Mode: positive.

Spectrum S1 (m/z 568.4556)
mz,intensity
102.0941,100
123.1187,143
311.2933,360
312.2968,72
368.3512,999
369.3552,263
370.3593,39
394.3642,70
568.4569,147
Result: Tentative composition C33H62NO6+. This scan alone may not settle the call. Observed at 7.4 min.

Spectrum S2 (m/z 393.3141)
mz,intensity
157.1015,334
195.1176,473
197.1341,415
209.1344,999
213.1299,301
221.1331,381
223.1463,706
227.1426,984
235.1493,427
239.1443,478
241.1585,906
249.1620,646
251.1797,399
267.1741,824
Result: Tentative composition C28H41O+. Observed at 7.6 min.

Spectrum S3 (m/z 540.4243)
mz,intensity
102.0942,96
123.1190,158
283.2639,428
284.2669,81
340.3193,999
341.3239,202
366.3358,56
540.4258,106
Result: Tentative composition C31H58NO6+. This scan alone may not settle the call. Observed at 6.8 min.

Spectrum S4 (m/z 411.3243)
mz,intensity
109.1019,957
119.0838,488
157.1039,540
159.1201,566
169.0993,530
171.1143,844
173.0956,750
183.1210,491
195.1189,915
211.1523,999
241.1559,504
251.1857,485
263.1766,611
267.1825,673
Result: Tentative composition C28H43O2+. Some main peaks are unassigned, so the spectrum may be mixed. Observed at 7.4 min.

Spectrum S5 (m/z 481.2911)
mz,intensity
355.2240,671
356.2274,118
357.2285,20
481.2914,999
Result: Likely formula C28H42O5 ([M+Na]+, ion C28H42NaO5+). This scan alone may not settle the call. Observed at 7.3 min.
Candidates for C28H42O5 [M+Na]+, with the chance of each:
  Chaxine B, CC(C)C(C)C=CC(C)C1CCC2C(=CC(=O)OC3(C)CCC(O)CC3=O)C(=O)CCC21C, p=29%
  something else, p=71%
Assigned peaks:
  355.2240 C21H32NaO3+
  481.2914 C28H42NaO5+ (precursor)

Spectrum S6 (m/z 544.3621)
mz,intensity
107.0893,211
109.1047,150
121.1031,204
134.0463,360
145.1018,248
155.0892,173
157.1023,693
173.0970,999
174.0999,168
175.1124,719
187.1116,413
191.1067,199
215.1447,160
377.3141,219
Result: Tentative composition C32H50NO6+. Observed at 6.7 min.
Assigned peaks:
  134.0463 C4H8NO4+
  145.1018 C11H13+
  157.1023 C12H13+
  173.0970 C12H13O+
  175.1124 C12H15O+
  187.1116 C13H15O+
  191.1067 C12H15O2+
  215.1447 C15H19O+

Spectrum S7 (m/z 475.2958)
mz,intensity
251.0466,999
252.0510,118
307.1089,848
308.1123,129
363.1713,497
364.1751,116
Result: Likely formula C28H43O4P ([M+H]+, ion C28H44O4P+). Likely class: Organic phosphoric acids and derivatives. Observed at 7.0 min.
Candidates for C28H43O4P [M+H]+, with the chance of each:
  bis(2,4-ditert-butylphenyl) hydrogen phosphate, CC(C)(C)c1ccc(OP(=O)(O)Oc2ccc(C(C)(C)C)cc2C(C)(C)C)c(C(C)(C)C)c1, p=30%
  bis(2,6-ditert-butylphenyl) hydrogen phosphate, CC(C)(C)c1cccc(C(C)(C)C)c1OP(=O)(O)Oc1c(C(C)(C)C)cccc1C(C)(C)C, p=7%
  CC(C)(C)CC(C)(C)c1ccc(OP(=O)(O)Oc2ccc(C(C)(C)CC(C)(C)C)cc2)cc1, p=4%
  bis(3,5-ditert-butylphenyl) hydrogen phosphate, CC(C)(C)c1cc(OP(=O)(O)Oc2cc(C(C)(C)C)cc(C(C)(C)C)c2)cc(C(C)(C)C)c1, p=3%
  something else, p=56%
Assigned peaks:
  251.0466 C12H12O4P+
  307.1089 C16H20O4P+

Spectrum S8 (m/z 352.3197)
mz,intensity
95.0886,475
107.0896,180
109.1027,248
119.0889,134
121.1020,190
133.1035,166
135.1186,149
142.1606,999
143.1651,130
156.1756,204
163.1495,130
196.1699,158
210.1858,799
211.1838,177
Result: Ion formula C22H42NO2+; adduct and structure open. This scan alone may not settle the call. Observed at 7.0 min.
Assigned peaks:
  109.1027 C8H13+
  121.1020 C9H13+
  135.1186 C10H15+
  142.1606 C9H20N+
  156.1756 C10H22N+
  163.1495 C12H19+
  196.1699 C12H22NO+
  210.1858 C13H24NO+

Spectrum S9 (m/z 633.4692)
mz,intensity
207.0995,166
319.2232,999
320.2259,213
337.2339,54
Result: Tentative composition C36H66NaO7+. This ion alone may not settle the call. Observed at 6.5 min.

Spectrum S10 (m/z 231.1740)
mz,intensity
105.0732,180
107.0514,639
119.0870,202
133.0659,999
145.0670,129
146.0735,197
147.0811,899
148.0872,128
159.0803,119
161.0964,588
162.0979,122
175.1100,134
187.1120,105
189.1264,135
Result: Tentative composition C16H23O+. Observed at 6.2 min.
Assigned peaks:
  119.0870 C9H11+
  133.0659 C9H9O+ (loss of C7H14)
  146.0735 C10H10O+•
  147.0811 C10H11O+ (loss of C6H12)
  159.0803 C11H11O+ (loss of C5H12)
  161.0964 C11H13O+ (loss of C5H10)
  187.1120 C13H15O+ (loss of C3H8)

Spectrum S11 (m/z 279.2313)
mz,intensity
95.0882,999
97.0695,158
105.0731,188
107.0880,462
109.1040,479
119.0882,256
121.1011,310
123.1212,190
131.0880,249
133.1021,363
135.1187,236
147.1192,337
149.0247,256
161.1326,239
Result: Ion formula C18H31O2+; adduct and structure open. Some main peaks are unassigned, so the spectrum may be mixed. Observed at 6.5 min.

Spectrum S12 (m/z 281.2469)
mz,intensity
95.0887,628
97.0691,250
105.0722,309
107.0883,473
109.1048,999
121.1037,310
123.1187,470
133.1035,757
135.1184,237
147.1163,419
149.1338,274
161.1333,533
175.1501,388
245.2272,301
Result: Ion formula C18H33O2+; adduct and structure open. This scan alone may not settle the call. Some main peaks are unassigned, so the spectrum may be mixed. Observed at 7.4 min.

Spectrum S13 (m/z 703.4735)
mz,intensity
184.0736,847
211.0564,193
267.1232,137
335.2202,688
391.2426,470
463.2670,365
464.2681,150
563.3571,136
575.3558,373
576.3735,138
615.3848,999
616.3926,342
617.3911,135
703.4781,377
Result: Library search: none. No formula scored well. Observed at 7.6 min.

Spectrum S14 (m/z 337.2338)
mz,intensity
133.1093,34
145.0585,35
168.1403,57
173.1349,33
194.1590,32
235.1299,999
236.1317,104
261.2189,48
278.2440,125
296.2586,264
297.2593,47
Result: Tentative composition C18H34NaO4+. This scan alone may not settle the call. Observed at 6.4 min.

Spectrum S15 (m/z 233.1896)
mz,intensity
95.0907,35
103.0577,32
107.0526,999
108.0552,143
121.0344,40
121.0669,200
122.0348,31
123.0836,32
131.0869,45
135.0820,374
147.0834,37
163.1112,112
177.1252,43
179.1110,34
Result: Tentative composition C16H25O+. This scan alone may not settle the call. Some main peaks are unassigned, so the spectrum may be mixed. Observed at 6.3 min.

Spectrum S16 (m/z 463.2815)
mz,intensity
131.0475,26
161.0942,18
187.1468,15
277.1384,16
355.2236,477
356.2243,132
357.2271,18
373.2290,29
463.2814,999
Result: Tentative composition C28H40NaO4+. This scan alone may not settle the call. Observed at 7.7 min.

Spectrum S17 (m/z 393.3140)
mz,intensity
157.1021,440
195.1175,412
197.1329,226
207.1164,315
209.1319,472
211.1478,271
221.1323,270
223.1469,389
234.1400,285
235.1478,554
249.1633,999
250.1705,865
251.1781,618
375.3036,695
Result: Tentative composition C28H41O+. This ion alone may not settle the call. Observed at 8.0 min.

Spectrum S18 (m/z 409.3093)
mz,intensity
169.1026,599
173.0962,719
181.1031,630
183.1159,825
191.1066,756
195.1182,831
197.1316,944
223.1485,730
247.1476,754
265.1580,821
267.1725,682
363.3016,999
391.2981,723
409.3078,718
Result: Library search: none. No formula scored well. Fragments with one fitting formula: 169.1026 C13H13+. Observed at 7.9 min.

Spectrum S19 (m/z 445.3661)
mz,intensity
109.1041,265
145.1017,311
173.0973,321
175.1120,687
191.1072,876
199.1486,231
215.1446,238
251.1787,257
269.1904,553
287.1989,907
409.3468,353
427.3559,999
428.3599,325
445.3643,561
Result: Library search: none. No formula scored well. Neutral losses: 2 H2O to 409.3468. Fragments with one fitting formula: 145.1017 C11H13+. Observed at 6.6 min.

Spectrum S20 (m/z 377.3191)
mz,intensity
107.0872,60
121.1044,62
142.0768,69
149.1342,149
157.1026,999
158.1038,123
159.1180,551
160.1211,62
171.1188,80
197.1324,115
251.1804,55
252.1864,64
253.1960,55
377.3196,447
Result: Tentative composition C28H41+. Observed at 7.2 min.
Assigned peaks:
  107.0872 C8H11+
  149.1342 C11H17+
  157.1026 C12H13+
  159.1180 C12H15+
  171.1188 C13H15+
  197.1324 C15H17+
  251.1804 C19H23+
  253.1960 C19H25+
  377.3196 C28H41+ (precursor)

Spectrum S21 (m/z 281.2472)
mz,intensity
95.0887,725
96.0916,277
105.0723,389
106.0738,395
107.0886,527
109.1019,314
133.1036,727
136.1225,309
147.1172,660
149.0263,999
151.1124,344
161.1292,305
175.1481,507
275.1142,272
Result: Ion formula C18H33O2+; adduct and structure open. This scan alone may not settle the call. Some main peaks are unassigned, so the spectrum may be mixed. Observed at 6.4 min.

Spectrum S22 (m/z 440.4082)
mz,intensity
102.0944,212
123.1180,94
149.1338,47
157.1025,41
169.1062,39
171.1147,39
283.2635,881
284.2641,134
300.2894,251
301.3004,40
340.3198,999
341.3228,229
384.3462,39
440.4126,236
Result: Tentative composition C27H54NO3+. This scan alone may not settle the call. Observed at 6.7 min.

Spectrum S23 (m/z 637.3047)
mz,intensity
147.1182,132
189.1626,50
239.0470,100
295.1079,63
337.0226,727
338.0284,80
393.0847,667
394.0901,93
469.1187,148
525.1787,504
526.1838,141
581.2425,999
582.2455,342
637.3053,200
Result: Tentative composition C33H51O8P2+. This ion alone may not settle the call. Observed at 7.5 min.

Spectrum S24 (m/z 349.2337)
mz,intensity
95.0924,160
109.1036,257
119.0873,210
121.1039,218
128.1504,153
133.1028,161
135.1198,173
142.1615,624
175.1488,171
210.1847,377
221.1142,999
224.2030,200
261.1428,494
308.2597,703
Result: Tentative composition C19H34NaO4+. This scan alone may not settle the call. Some main peaks are unassigned, so the spectrum may be mixed. Observed at 7.0 min.

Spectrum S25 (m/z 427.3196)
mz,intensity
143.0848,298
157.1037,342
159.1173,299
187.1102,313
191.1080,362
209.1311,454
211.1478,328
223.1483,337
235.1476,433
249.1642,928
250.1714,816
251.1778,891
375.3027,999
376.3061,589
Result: Ion formula C28H43O3+; adduct and structure open. This scan alone may not settle the call. Observed at 8.0 min.

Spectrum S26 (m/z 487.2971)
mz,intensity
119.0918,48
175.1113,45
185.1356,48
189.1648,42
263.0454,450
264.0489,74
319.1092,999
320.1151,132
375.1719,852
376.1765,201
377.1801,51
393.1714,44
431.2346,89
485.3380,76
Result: [M+H]+ of C29H43O4P; best candidate, uncertain: CC(C)(C)c1cc2c(c(C(C)(C)C)c1)OP(=O)(O)Oc1c(cc(C(C)(C)C)cc1C(C)(C)C)C2. This scan alone may not settle the call. Observed at 6.8 min.
Candidates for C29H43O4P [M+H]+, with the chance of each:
  CC(C)(C)c1cc2c(c(C(C)(C)C)c1)OP(=O)(O)Oc1c(cc(C(C)(C)C)cc1C(C)(C)C)C2, p=52%
  something else, p=48%
Assigned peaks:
  189.1648 C14H21+
  319.1092 C17H20O4P+
  375.1719 C21H28O4P+
  431.2346 C25H36O4P+ (loss of C4H8)

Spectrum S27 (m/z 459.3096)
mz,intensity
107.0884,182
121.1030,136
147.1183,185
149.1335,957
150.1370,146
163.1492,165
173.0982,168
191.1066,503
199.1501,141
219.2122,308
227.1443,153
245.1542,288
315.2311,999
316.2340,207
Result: Likely formula C28H42O5 ([M+H]+, ion C28H43O5+). Observed at 7.3 min.
Candidates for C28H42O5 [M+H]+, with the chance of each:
  Chaxine B, CC(C)C(C)C=CC(C)C1CCC2C(=CC(=O)OC3(C)CCC(O)CC3=O)C(=O)CCC21C, p=19%
  something else, p=81%
Assigned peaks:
  147.1183 C11H15+
  149.1335 C11H17+
  163.1492 C12H19+
  191.1066 C12H15O2+
  199.1501 C15H19+
  219.2122 C16H27+
  227.1443 C16H19O+
  245.1542 C16H21O2+

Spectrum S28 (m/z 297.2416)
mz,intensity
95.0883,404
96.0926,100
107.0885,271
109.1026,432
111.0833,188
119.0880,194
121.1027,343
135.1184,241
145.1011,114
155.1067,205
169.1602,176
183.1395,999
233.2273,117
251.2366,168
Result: Likely formula C18H32O3 ([M+H]+, ion C18H33O3+). Observed at 6.5 min.
Assigned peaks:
  109.1026 C8H13+
  121.1027 C9H13+
  135.1184 C10H15+
  145.1011 C11H13+
  155.1067 C9H15O2+
  169.1602 C11H21O+
  183.1395 C11H19O2+
  233.2273 C17H29+ (loss of CH2O2 + H2O)
  251.2366 C17H31O+ (loss of CH2O2)

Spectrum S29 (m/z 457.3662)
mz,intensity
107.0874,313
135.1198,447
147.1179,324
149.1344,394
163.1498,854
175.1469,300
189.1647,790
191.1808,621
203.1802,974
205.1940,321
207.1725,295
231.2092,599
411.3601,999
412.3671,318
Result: Ion formula C30H49O3+; adduct and structure open. This scan alone may not settle the call. Observed at 7.2 min.

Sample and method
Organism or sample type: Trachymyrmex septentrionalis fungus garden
Mass spectrometer: maXis
Material: fungus garden
Extract: dichloromethane:methanol 2:1
Time: day 4
Treatment: untreated (dry)
Project: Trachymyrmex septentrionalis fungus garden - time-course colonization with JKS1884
